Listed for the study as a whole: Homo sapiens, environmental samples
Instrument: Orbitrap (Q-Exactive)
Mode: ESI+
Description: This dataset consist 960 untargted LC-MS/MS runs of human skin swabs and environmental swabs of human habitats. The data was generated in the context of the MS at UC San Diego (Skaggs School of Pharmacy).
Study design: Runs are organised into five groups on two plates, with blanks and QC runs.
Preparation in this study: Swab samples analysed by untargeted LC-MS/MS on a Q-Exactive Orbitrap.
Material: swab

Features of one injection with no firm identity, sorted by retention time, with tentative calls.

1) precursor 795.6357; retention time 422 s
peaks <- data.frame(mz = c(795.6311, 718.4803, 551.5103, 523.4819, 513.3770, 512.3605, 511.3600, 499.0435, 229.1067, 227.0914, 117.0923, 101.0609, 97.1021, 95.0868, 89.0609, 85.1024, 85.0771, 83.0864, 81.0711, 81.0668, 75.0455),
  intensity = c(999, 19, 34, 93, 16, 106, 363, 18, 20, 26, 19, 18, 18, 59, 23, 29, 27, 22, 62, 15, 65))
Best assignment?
C45H88NaO9+; most likely C45H88O9 as [M+Na]+. No structure assigned.

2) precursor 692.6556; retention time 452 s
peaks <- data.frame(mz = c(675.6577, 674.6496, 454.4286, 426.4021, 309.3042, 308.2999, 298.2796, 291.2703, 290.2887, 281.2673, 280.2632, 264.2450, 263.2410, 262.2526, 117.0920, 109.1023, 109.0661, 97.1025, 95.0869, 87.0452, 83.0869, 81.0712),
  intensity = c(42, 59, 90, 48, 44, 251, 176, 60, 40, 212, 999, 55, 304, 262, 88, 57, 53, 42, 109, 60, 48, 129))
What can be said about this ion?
Tentatively the lipid Cer 44:2;O3 (C44H85NO4, [M+H]+). Estimated probability 0.51.
Peaks:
117.0920 C6H13O2+
262.2526 C18H32N+
280.2632 C18H34NO+

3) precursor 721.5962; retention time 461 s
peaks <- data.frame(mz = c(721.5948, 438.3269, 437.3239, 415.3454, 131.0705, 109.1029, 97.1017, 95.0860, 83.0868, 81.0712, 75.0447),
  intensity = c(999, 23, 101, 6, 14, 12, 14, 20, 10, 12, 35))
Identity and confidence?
C42H82NaO7+; most likely C42H82O7 as [M+Na]+. No structure assigned. Likely class: Glycerolipids. Estimated probability 0.92.
Structure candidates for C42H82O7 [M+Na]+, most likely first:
CCCCCCCCCCCCCCCCCC(=O)OCC(COCC(O)CO)OC(=O)CCCCCCCCCCCCCCCCC: 0.10
CC(C)CCCCCCCCCCCCCCC(=O)OCC(O)COCC(O)COC(=O)CCCCCCCCCCCCCCC(C)C: 0.06
CCCCCCCCCCCCCCCCCC(=O)OCC(O)COCC(O)COC(=O)CCCCCCCCCCCCCCCCC: 0.04
CCCCCCCCCCCCCCCCCC(=O)OCC(COC(=O)CCCCCCCCCCCCCCCCC)OCC(O)CO (in silico): 0.03
something else: 0.77
Peaks:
75.0447 C3H7O2+
95.0860 C7H11+
97.1017 C7H13+
131.0705 C6H11O3+
437.3239 C24H46NaO5+
721.5948 C42H82NaO7+ (precursor)

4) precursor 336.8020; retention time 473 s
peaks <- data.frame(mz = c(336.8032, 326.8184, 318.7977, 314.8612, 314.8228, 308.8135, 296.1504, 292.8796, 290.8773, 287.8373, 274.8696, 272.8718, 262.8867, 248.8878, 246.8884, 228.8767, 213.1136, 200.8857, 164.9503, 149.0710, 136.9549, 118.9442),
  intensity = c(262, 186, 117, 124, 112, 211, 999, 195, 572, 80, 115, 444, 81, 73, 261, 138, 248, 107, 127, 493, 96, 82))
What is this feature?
Likely inorganic or metal-containing ion. Estimated probability 0.65.
